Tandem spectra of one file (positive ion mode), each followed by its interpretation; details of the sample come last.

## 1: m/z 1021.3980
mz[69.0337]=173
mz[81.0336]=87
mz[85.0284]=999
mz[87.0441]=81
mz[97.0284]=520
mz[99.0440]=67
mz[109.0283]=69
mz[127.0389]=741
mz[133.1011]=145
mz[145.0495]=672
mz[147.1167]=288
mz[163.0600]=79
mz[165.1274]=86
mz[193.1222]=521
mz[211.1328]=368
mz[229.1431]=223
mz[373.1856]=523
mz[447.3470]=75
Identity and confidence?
By mass alone: 165.1274 C11H17O+, 147.1167 C11H15+, 145.0495 C6H9O4+, 127.0389 C6H7O3+, 109.0283 C6H5O2+, 99.0440 C5H7O2+, 97.0284 C5H5O2+, 87.0441 C4H7O2+, 85.0284 C4H5O2+, 81.0336 C5H5O+, 69.0337 C4H5O+. No formula scored well. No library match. RT 3.5 min.

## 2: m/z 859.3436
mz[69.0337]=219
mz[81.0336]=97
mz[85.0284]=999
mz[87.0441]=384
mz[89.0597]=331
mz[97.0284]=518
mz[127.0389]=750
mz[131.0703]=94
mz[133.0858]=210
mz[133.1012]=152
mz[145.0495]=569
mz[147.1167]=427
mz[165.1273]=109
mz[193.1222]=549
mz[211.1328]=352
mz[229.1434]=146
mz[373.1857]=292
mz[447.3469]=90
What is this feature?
By mass alone: 165.1273 C11H17O+, 147.1167 C11H15+, 145.0495 C6H9O4+, 131.0703 C6H11O3+, 127.0389 C6H7O3+, 97.0284 C5H5O2+, 89.0597 C4H9O2+, 87.0441 C4H7O2+, 85.0284 C4H5O2+, 81.0336 C5H5O+, 69.0337 C4H5O+. Often a marker: 89.0597 (polyethylene glycol unit); isomers are possible. No formula scored well. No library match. RT 3.4 min.

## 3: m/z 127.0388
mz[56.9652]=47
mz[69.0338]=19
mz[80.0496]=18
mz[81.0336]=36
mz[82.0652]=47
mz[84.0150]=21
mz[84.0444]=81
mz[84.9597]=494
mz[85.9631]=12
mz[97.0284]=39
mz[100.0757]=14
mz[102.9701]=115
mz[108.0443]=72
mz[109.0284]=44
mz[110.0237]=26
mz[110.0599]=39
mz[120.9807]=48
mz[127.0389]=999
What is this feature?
Composition C6H7O3+; not identified further. RT 3.5 min.

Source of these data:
Sample origin: Homo sapiens
Mass spectrometer: Q Exactive
Study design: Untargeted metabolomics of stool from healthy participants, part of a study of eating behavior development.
Material: stool
Method: C18 RP-UHPLC, Q Exactive, positive mode
Extract: ethanol-water (9:1)
Clinical group: healthy
Dataset: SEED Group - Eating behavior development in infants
